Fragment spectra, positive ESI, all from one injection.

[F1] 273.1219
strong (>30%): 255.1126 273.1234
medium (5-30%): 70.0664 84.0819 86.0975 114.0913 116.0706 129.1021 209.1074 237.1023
Best ion formula, uncertain: C15H17N2O3+. A better scan would help confirm this. Retention time: 2.4 min.
Peaks:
- 114.0913 C6H12NO+
- 116.0706 C5H10NO2+
- 209.1074 C14H13N2+
- 237.1023 C15H13N2O+
- 255.1126 C15H15N2O2+
- 273.1234 C15H17N2O3+ (precursor)

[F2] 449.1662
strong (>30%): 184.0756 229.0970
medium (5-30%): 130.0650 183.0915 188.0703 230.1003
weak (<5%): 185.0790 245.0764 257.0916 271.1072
Formula candidates: C20H25N4O8+ (score 0.58, explains 100%). The first would be C20H24N4O8 as [M+H]+. Assuming C20H25N4O8+: main product ions: 245.0764 C9H13N2O6+, 229.0970 C13H13N2O2+, 188.0703 C11H10NO2+, 184.0756 C12H10NO+, 183.0915 C12H11N2+, 130.0650 C9H8N+. Retention time: 2.3 min.

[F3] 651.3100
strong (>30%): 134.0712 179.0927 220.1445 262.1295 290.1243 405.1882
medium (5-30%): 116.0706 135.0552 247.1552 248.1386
Small ions: 134.0712 C7H8N3+, 116.0706 C5H10NO2+. Retention time: 2.3 min.

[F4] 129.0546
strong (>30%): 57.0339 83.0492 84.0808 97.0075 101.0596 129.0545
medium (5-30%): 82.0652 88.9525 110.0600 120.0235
Mass differences fit CO to 101.0596, CH2O2 to 83.0492. Small ions: 101.0596 C5H9O2+, 83.0492 C5H7O+, 57.0339 C3H5O+. Retention time: 2.5 min.

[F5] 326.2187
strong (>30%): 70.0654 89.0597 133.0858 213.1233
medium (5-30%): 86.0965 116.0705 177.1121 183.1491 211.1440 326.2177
Best ion formula, uncertain: C14H32NO7+. A better scan would help confirm this. Retention time: 2.5 min.
Peaks:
- 89.0597 C4H9O2+
- 177.1121 C8H17O4+
- 326.2177 C14H32NO7+ (precursor)

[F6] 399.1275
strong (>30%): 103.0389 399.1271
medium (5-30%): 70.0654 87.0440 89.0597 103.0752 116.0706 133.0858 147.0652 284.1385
Reads as magnesium adduct ion (MgC18H21N3O6+). Retention time: 2.4 min.

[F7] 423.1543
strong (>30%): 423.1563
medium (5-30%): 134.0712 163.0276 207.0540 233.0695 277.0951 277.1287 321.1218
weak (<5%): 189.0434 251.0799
Reads as metal adduct ion. Retention time: 2.4 min.

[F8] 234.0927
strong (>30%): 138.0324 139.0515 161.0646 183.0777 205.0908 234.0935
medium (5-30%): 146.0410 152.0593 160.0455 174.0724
Mass differences fit C2H4O2 to 174.0724. Retention time: 2.6 min.

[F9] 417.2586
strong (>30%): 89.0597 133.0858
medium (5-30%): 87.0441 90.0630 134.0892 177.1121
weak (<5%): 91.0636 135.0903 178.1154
Formula candidates: C20H37N2O7+ (score 0.26, explains 60%). Small ions: 89.0597 C4H9O2+, 87.0441 C4H7O2+. Commonly read as 89.0597 (polyethylene glycol unit), though other structures fit. Retention time: 2.6 min.

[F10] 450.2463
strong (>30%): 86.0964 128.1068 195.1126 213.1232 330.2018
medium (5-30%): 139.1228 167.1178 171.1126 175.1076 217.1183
Small ions: 171.1126 C8H15N2O2+, 167.1178 C9H15N2O+, 139.1228 C8H15N2+, 128.1068 C7H14NO+, 86.0964 C5H12N+. Commonly read as 86.0964 (leucine or isoleucine immonium), though other structures fit. Retention time: 2.5 min.

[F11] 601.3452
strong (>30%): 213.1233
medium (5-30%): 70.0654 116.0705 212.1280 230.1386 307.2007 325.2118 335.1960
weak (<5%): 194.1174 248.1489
Small ions: 116.0705 C5H10NO2+, 70.0654 C4H8N+. Commonly read as 70.0654 (proline immonium), though other structures fit. Retention time: 2.5 min.

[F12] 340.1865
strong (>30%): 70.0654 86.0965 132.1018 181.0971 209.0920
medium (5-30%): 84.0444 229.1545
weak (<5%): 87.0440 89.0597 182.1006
Tentatively CCC(C)C(NC(=O)C1CCC(=O)N1)C(=O)N1CCCC1C(=O)O or a related isomer (C16H25N3O5, [M+H]+). Retention time: 2.4 min.
Peaks:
- 70.0654 C4H8N+
- 84.0444 C4H6NO+
- 86.0965 C5H12N+
- 132.1018 C6H14NO2+
- 181.0971 C9H13N2O2+
- 209.0920 C10H13N2O3+
- 229.1545 C11H21N2O3+
Chance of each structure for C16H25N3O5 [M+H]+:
- CCC(C)C(NC(=O)C1CCC(=O)N1)C(=O)N1CCCC1C(=O)O: 6%
- CC(C)CC(NC(=O)C1CCCN1C(=O)C1CCC(=O)N1)C(=O)O (in silico): 3%
- CCC(C)C(NC(=O)C1CCCN1C(=O)C1CCC(=O)N1)C(=O)O (in silico): 3%
- not listed: 88%

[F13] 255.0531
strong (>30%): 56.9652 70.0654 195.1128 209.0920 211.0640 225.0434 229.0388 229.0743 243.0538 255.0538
Mass differences fit CH2O to 225.0434, CO2 to 211.0640. Small ions: 70.0654 C4H8N+. Commonly read as 70.0654 (proline immonium), though other structures fit. Retention time: 2.3 min.

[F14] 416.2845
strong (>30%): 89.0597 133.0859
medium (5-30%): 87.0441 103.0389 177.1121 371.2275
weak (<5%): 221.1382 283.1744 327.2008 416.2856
Likely formula C18H38O9 ([M+NH4]+, ion C18H42NO9+). Retention time: 2.3 min.
Peaks:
- 87.0441 C4H7O2+
- 89.0597 C4H9O2+
- 103.0389 C4H7O3+
- 177.1121 C8H17O4+
- 371.2275 C16H35O9+
- 416.2856 C18H42NO9+ (precursor)
Chance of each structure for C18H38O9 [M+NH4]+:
- 3,6,9,12,15,18,21,24-octaoxahexacosan-1-ol, CCOCCOCCOCCOCCOCCOCCOCCOCCO: 41%
- not listed: 59%

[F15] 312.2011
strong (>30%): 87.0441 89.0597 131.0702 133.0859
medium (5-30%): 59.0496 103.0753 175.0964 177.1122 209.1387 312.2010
Likely formula C13H26O7 ([M+NH4]+, ion C13H30NO7+). Retention time: 2.4 min.
Peaks:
- 59.0496 C3H7O+
- 87.0441 C4H7O2+
- 89.0597 C4H9O2+
- 103.0753 C5H11O2+
- 131.0702 C6H11O3+
- 177.1122 C8H17O4+
- 209.1387 C9H21O5+
- 312.2010 C13H30NO7+ (precursor)
Chance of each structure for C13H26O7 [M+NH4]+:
- COCCOCCOCCOCCOCCC(=O)OC: 29%
- OCCOCCOCCOCCOCCOCC1CO1: 4%
- COCCOCCOCCOCCOCCOCC=O: 4%
- not listed: 63%

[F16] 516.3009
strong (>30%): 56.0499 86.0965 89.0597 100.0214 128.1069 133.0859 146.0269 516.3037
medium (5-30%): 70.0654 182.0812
Likely formula C23H41N5O8 ([M+H]+, ion C23H42N5O8+). A better scan would help confirm this. Retention time: 2.5 min.
Peaks:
- 56.0499 C3H6N+
- 70.0654 C4H8N+
- 86.0965 C5H12N+
- 89.0597 C4H9O2+
- 128.1069 C7H14NO+
- 182.0812 C9H12NO3+
- 516.3037 C23H42N5O8+ (precursor)

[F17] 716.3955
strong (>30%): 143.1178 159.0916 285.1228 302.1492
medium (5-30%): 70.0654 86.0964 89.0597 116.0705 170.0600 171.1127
Small ions: 171.1127 C8H15N2O2+, 159.0916 C10H11N2+, 143.1178 C7H15N2O+, 116.0705 C5H10NO2+, 89.0597 C4H9O2+, 86.0964 C5H12N+, 70.0654 C4H8N+. Commonly read as 159.0916 (tryptophan immonium), 89.0597 (polyethylene glycol unit), 70.0654 (proline immonium), though other structures fit. Retention time: 2.6 min.

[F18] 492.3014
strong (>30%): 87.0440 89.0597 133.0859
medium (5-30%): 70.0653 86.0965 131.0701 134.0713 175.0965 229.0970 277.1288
Best ion formula, uncertain: C20H46NO12+. Class: Organooxygen compounds. Retention time: 2.5 min.
Peaks:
- 87.0440 C4H7O2+
- 89.0597 C4H9O2+
- 131.0701 C6H11O3+
- 175.0965 C8H15O4+
Chance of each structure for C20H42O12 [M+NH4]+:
- OCCOCCOCCOCCOCCOOCCOCCOCCOCCOCCO: 34%
- not listed: 66%

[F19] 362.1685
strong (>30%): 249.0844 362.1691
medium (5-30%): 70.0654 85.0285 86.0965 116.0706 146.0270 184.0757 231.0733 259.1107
Best ion formula, uncertain: C16H25N3NaO5+. Retention time: 2.4 min.
Peaks:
- 70.0654 C4H8N+
- 85.0285 C4H5O2+
- 86.0965 C5H12N+
- 116.0706 C5H10NO2+
- 184.0757 C12H10NO+
- 231.0733 C10H12N2NaO3+
- 249.0844 C10H14N2NaO4+
- 362.1691 C16H25N3NaO5+ (precursor)

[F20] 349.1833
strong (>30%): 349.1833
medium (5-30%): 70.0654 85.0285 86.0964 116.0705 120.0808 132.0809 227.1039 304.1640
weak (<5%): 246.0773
Small ions: 132.0809 C9H10N+, 120.0808 C8H10N+, 116.0705 C5H10NO2+, 86.0964 C5H12N+, 85.0285 C4H5O2+, 70.0654 C4H8N+. Commonly read as 120.0808 (phenylalanine immonium), 86.0964 (leucine or isoleucine immonium), 70.0654 (proline immonium), though other structures fit. Retention time: 2.5 min.

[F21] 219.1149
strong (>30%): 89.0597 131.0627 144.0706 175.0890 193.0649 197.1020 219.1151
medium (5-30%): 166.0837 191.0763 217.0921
Small ions: 89.0597 C4H9O2+. Commonly read as 89.0597 (polyethylene glycol unit), though other structures fit. Retention time: 2.6 min.

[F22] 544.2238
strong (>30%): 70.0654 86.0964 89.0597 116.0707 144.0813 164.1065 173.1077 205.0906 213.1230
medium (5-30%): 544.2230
Small ions: 173.1077 C11H13N2+, 144.0813 C10H10N+, 116.0707 C5H10NO2+, 89.0597 C4H9O2+, 86.0964 C5H12N+, 70.0654 C4H8N+. Commonly read as 89.0597 (polyethylene glycol unit), 86.0964 (leucine or isoleucine immonium), 70.0654 (proline immonium), though other structures fit. Retention time: 2.4 min.

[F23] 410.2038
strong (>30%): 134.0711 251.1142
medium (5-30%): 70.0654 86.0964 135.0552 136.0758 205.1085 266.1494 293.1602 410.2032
Formula candidates: C18H28N5O6+ (score 0.35, explains 97%). Small ions: 136.0758 C8H10NO+, 134.0711 C7H8N3+, 86.0964 C5H12N+, 70.0654 C4H8N+. Retention time: 2.5 min.

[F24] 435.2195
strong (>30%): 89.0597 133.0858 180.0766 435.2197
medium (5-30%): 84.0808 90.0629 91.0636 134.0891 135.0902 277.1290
Small ions: 89.0597 C4H9O2+, 84.0808 C5H10N+. Commonly read as 89.0597 (polyethylene glycol unit), though other structures fit. Retention time: 2.5 min.

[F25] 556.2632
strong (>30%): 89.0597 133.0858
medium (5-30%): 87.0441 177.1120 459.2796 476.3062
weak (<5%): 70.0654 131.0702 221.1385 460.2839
[M+NH4]+ of C20H42O14S; best candidate, uncertain: O=S(=O)(O)OCCOCCOCCOCCOCCOCCOCCOCCOCCOCCO. Class: Organic sulfuric acids and derivatives. Retention time: 2.5 min.
Peaks:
- 87.0441 C4H7O2+
- 89.0597 C4H9O2+
- 177.1120 C8H17O4+
- 459.2796 C20H43O11+
Chance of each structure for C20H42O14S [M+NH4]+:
- O=S(=O)(O)OCCOCCOCCOCCOCCOCCOCCOCCOCCOCCO: 65%
- not listed: 35%

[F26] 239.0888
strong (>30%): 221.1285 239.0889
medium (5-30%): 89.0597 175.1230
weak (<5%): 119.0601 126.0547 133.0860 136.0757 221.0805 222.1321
Best ion formula, uncertain: C10H16NaO5+. This ion alone may not settle the call. Retention time: 2.3 min.

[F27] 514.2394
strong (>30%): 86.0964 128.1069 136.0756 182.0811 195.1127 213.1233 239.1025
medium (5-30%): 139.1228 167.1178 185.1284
Likely formula C23H35N3O10 ([M+H]+, ion C23H36N3O10+). Retention time: 2.5 min.
Peaks:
- 86.0964 C5H12N+
- 128.1069 C7H14NO+
- 136.0756 C8H10NO+
- 139.1228 C8H15N2+
- 167.1178 C9H15N2O+
- 182.0811 C9H12NO3+
- 185.1284 C9H17N2O2+
- 195.1127 C10H15N2O2+
- 213.1233 C10H17N2O3+
- 239.1025 C11H15N2O4+

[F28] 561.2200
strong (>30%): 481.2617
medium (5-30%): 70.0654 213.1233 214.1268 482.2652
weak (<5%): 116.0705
[M+Na]+ of C20H42O14S; best candidate, uncertain: O=S(=O)(O)OCCOCCOCCOCCOCCOCCOCCOCCOCCOCCO. This ion alone may not settle the call. Retention time: 2.5 min.
Peaks:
- 481.2617 C20H42NaO11+

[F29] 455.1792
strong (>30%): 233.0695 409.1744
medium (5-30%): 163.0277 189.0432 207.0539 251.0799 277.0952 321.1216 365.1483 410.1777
Reads as metal adduct ion. Retention time: 2.4 min.

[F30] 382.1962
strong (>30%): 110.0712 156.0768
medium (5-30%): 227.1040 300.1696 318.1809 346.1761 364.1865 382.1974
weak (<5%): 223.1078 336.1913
Likely formula C18H27N3O6 ([M+H]+, ion C18H28N3O6+). Retention time: 2.5 min.
Peaks:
- 110.0712 C5H8N3+
- 156.0768 C6H10N3O2+
- 223.1078 C11H15N2O3+
- 300.1696 C17H22N3O2+
- 318.1809 C17H24N3O3+
- 336.1913 C17H26N3O4+
- 346.1761 C18H24N3O4+
- 364.1865 C18H26N3O5+
- 382.1974 C18H28N3O6+ (precursor)

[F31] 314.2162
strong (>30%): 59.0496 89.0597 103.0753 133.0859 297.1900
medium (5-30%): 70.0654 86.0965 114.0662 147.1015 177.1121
[M+NH4]+ of C13H28O7, probably hexaethylene glycol monomethyl ether, COCCOCCOCCOCCOCCOCCO. Retention time: 2.3 min.
Peaks:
- 59.0496 C3H7O+
- 89.0597 C4H9O2+
- 103.0753 C5H11O2+
- 147.1015 C7H15O3+
- 297.1900 C13H29O7+
Chance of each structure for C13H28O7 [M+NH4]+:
- hexaethylene glycol monomethyl ether, COCCOCCOCCOCCOCCOCCO: 78%
- not listed: 22%

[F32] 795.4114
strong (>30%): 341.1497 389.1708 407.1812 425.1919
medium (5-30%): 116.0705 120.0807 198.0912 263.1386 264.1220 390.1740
Small ions: 120.0807 C8H10N+, 116.0705 C5H10NO2+. Retention time: 2.4 min.

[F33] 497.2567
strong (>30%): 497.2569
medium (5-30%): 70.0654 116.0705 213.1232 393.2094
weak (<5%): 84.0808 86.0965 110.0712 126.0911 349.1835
Formula candidates: C27H37N4O3S+ (score 0.10, explains 100%). Small ions: 126.0911 C7H12NO+, 116.0705 C5H10NO2+, 110.0712 C5H8N3+, 86.0965 C5H12N+, 84.0808 C5H10N+, 70.0654 C4H8N+. Commonly read as 110.0712 (histidine immonium), 86.0965 (leucine or isoleucine immonium), 84.0808 (lysine or pipecolate immonium), though other structures fit. Retention time: 2.5 min.

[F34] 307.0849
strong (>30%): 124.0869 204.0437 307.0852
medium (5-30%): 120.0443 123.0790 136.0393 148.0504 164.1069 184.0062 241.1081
[M+H]+ of C13H14N4O3S, probably Cc1cc(C)nc(NS(=O)(=O)c2ccc(NC=O)cc2)n1. Retention time: 2.3 min.
Peaks:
- 120.0443 C7H6NO+
- 123.0790 C6H9N3+•
- 124.0869 C6H10N3+
- 136.0393 C7H6NO2+
- 148.0504 C7H6N3O+
- 164.1069 C10H14NO+
- 184.0062 C7H6NO3S+
- 204.0437 C6H10N3O3S+
- 241.1081 C13H13N4O+
- 307.0852 C13H15N4O3S+ (precursor)
Chance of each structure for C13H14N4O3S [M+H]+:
- Cc1cc(C)nc(NS(=O)(=O)c2ccc(NC=O)cc2)n1: 72%
- not listed: 28%

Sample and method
Sample origin: Homo sapiens
MS platform: Q Exactive
Study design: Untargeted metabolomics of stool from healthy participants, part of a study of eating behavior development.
Method: C18 RP-UHPLC, Q Exactive, positive mode
Material: stool
Clinical group: healthy
Extract: ethanol-water (9:1)
Project: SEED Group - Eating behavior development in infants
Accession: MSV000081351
